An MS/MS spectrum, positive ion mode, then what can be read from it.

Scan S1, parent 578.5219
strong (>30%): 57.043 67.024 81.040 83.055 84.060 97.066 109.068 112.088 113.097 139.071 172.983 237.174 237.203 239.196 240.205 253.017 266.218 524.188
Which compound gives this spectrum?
Small ions: 113.097 C7H13O+. No confident formula. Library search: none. RT = 19.9 min

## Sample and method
Sample origin: Homo sapiens
MS platform: 6545 Q-TOF LC/MS
Sample metadata: dose: 10 uL injection; gradient duration: 120 min
Title: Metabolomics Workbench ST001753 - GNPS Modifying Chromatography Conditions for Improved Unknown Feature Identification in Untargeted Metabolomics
